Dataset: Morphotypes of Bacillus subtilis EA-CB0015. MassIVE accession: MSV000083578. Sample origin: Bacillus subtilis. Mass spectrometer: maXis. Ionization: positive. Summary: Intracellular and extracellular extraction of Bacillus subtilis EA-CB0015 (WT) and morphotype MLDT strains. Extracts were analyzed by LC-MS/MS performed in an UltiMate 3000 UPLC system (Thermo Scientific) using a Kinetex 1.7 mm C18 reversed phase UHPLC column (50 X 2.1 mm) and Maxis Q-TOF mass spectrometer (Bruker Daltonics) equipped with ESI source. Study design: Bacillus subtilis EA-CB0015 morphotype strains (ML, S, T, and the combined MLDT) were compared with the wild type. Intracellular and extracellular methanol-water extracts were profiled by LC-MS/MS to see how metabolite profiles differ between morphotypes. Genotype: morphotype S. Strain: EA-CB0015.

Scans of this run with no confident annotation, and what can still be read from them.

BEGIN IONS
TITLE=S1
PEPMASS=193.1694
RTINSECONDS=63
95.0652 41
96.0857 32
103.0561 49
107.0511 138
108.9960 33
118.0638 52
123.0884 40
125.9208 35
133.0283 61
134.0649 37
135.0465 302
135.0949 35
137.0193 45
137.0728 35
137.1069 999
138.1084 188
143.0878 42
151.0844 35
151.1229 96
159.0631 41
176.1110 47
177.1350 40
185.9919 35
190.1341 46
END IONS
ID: Ion C12H21N2+, likely [M+H]+ of C12H20N2; structure open. A better scan would help confirm this. Estimated probability 0.77.
Peak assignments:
- 151.1229: C9H15N2+
- 137.1069: C8H13N2+

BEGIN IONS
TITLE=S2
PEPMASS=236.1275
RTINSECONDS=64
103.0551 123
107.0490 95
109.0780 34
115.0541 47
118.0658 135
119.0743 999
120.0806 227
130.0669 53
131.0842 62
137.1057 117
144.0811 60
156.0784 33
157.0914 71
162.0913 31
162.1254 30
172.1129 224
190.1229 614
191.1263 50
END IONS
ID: Ion C13H18NO3+, likely [M+H]+ of C13H17NO3; structure open. Likely class: Carboxylic acids and derivatives. A better scan would help confirm this. Estimated probability 0.92.
Chance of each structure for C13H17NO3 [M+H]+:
- CC(=O)C(C)NC(Cc1ccccc1)C(=O)O (in silico), p=0.15
- none of these, p=0.85
Peak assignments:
- 190.1229: C12H16NO+
- 172.1129: C12H14N+
- 144.0811: C10H10N+
- 130.0669: C9H8N+
- 118.0658: C8H8N+
- 115.0541: C9H7+
- 107.0490: C7H7O+
- 103.0551: C8H7+

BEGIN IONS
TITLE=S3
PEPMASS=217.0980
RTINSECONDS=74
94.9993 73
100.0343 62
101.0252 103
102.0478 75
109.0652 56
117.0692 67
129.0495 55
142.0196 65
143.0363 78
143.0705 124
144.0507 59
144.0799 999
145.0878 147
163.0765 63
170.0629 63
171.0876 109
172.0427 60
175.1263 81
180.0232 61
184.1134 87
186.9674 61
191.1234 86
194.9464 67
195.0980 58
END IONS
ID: Ion C12H13N2O2+, likely [M+H]+ of C12H12N2O2; structure open. Estimated probability 0.71.
Peak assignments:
- 163.0765: C10H11O2+
- 144.0799: C10H10N+
- 117.0692: C9H9+
- 109.0652: C7H9O+

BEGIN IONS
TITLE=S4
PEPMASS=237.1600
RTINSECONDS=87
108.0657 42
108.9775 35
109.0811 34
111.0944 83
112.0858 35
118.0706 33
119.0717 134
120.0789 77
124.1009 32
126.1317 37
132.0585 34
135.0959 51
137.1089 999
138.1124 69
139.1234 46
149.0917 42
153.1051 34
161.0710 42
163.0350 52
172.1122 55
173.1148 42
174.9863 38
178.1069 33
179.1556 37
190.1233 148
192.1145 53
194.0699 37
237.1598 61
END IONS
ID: Tentative composition C13H21N2O2+. Estimated probability 0.66.
Peak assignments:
- 237.1598: precursor
- 190.1233: C12H16NO+
- 172.1122: C12H14N+
- 139.1234: C8H15N2+
- 137.1089: C8H13N2+

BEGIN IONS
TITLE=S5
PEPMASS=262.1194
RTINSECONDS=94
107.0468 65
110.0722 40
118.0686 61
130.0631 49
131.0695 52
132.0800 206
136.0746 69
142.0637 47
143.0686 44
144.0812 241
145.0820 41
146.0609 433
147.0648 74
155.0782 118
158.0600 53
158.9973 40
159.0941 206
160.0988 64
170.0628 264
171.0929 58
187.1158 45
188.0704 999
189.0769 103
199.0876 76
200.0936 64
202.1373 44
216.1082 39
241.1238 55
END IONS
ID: Tentatively Glycyl-tryptophan, NCC(=O)NC(Cc1c[nH]c2ccccc12)C(=O)O or a related isomer (C13H15N3O3, [M+H]+). Likely class: Carboxylic acids and derivatives. Estimated probability 0.67.
Chance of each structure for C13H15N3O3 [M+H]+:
- Glycyl-tryptophan, NCC(=O)NC(Cc1c[nH]c2ccccc12)C(=O)O, p=0.67
- none of these, p=0.33
Peak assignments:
- 199.0876: C12H11N2O+
- 188.0704: C11H10NO2+
- 171.0929: C11H11N2+
- 158.0600: C10H8NO+
- 146.0609: C9H8NO+
- 144.0812: C10H10N+
- 136.0746: C8H10NO+
- 132.0800: C9H10N+
- 107.0468: C2H7N2O3+

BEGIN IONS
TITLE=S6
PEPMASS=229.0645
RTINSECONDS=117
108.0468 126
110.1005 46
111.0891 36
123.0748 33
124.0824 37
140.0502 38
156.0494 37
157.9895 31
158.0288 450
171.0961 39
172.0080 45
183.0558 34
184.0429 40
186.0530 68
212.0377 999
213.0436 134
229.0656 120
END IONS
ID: Ion C9H13N2O3S+, likely [M+H]+ of C9H12N2O3S; structure open. Estimated probability 0.89.
Peak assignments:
- 229.0656: precursor
- 212.0377: C9H10NO3S+
- 184.0429: C8H10NO2S+
- 172.0080: C6H6NO3S+
- 158.0288: C6H8NO2S+
- 108.0468: C3H10NOS+

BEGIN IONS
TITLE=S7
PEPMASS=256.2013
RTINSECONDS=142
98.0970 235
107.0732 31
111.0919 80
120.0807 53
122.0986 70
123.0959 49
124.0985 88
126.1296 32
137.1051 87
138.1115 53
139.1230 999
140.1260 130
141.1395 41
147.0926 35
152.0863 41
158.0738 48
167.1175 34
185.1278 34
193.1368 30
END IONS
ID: Tentative composition C13H26N3O2+. Estimated probability 0.51.
Peak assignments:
- 141.1395: C8H17N2+
- 139.1230: C8H15N2+
- 120.0807: C8H10N+
- 111.0919: C6H11N2+
- 98.0970: C6H12N+

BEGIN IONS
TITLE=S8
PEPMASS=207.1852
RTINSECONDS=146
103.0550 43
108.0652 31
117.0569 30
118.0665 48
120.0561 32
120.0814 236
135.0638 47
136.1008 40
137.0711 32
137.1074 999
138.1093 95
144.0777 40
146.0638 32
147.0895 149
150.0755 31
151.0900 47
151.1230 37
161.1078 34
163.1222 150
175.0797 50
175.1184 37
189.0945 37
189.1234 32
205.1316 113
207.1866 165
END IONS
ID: Ion C13H23N2+, likely [M+H]+ of C13H22N2; structure open. A better scan would help confirm this. Estimated probability 0.81.
Peak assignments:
- 207.1866: precursor
- 163.1222: C10H15N2+
- 137.1074: C8H13N2+
- 120.0814: C8H10N+
- 103.0550: C8H7+
